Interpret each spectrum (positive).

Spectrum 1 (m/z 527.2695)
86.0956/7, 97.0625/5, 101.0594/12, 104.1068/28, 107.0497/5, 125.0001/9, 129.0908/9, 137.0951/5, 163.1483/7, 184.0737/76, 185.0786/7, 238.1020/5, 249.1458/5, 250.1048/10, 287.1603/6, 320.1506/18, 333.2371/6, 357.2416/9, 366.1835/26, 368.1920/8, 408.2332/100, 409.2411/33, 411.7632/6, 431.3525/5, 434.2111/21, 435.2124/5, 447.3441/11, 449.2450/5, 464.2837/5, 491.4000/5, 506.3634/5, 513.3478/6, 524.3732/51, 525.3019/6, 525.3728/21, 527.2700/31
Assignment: Fragments with one fitting formula: 129.0908 C7H13O2+, 104.1068 C5H14NO+, 101.0594 C5H9O2+. Possible markers: 104.1068 (choline). Elutes at 9.4 min.

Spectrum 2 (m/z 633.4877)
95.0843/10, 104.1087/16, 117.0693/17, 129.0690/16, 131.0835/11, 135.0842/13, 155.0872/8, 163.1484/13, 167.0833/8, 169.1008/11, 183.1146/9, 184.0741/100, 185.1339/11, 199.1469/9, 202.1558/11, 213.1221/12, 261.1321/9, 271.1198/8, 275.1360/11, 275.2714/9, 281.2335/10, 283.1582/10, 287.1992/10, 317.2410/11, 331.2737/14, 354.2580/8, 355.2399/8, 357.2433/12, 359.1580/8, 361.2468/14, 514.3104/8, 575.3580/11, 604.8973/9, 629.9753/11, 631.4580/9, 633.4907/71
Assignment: Fragments with one fitting formula: 169.1008 C13H13+, 117.0693 C9H9+. Elutes at 9.4 min.

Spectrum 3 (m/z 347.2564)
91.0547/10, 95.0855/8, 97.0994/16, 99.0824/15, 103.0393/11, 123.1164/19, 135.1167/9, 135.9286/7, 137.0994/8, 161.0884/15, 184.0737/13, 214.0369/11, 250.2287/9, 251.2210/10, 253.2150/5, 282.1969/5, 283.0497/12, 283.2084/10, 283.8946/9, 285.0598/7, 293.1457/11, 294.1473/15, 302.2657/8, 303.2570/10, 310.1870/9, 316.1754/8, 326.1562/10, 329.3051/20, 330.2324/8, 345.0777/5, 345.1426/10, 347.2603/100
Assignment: Fragments with one fitting formula: 135.1167 C10H15+, 123.1164 C9H15+, 95.0855 C7H11+. Elutes at 9.7 min.

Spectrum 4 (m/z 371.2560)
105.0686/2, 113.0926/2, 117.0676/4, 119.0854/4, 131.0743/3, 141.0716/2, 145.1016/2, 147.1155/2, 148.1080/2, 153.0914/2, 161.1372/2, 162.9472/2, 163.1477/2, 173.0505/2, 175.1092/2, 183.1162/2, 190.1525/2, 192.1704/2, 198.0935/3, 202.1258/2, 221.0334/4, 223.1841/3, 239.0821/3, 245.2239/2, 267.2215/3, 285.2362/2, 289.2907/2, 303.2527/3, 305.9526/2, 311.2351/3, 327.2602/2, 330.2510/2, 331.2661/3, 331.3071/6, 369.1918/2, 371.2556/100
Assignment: Neutral losses: C2H4O2 to 311.2351. Fragments with one fitting formula: 163.1477 C12H19+, 148.1080 C5H14N3O2+, 119.0854 C9H11+. Elutes at 9.8 min.

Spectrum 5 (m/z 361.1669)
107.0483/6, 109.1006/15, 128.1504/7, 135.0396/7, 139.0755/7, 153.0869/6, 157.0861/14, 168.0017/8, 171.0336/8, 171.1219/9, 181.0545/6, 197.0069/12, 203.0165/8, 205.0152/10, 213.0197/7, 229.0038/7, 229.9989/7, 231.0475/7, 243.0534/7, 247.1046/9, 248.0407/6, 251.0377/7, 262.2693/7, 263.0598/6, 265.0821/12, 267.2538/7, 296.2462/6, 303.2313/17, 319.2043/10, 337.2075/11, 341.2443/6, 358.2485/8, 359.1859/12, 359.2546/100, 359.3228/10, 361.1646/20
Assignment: Fragments with one fitting formula: 157.0861 C8H13O3+, 139.0755 C8H11O2+, 109.1006 C8H13+. Elutes at 10.0 min.

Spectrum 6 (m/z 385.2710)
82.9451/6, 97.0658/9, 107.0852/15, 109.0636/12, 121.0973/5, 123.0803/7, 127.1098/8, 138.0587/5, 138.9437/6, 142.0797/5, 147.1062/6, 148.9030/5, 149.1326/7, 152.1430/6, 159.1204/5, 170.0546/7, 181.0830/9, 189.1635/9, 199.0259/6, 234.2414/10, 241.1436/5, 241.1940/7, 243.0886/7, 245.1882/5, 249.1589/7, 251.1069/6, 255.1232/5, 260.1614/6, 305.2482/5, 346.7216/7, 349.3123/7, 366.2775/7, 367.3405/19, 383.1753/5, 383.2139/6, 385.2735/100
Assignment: Fragments with one fitting formula: 152.1430 C10H18N+, 123.0803 C8H11O+, 121.0973 C4H13N2O2+, 107.0852 C8H11+. Elutes at 10.1 min.

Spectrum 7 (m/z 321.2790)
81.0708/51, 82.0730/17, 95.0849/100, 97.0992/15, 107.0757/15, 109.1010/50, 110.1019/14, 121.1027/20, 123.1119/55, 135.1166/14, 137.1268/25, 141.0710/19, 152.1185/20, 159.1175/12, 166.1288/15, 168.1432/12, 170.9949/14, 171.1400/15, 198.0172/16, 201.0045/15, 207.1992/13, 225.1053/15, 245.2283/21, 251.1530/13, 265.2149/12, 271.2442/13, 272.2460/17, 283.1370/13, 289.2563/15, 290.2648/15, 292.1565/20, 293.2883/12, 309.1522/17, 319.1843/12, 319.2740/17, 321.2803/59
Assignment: Neutral losses: C4H8 to 265.2149. Fragments with one fitting formula: 135.1166 C10H15+, 109.1010 C8H13+, 95.0849 C7H11+. Elutes at 10.1 min.

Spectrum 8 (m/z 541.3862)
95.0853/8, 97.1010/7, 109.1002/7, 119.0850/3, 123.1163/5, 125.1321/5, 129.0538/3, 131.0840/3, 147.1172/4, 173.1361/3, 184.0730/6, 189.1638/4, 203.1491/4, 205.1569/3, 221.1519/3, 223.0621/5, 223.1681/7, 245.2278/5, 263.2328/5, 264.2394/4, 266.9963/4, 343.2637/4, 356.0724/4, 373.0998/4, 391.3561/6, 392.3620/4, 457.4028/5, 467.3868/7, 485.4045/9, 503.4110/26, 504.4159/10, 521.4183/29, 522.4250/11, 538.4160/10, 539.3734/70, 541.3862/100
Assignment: Ion formula probably C32H54NaO5+. Another ion of the same compound would help confirm this. Elutes at 10.7 min.

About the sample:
Sample origin: Homo sapiens
Mass spectrometer: maXis 4G
Preparation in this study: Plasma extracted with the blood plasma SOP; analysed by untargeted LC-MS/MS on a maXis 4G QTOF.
Clinical group: healthy
Material: blood plasma
Data set: Nobel twin study blood plasma
Tags: blood, serum, twins, NAFLD, Cirrhosis
Accession: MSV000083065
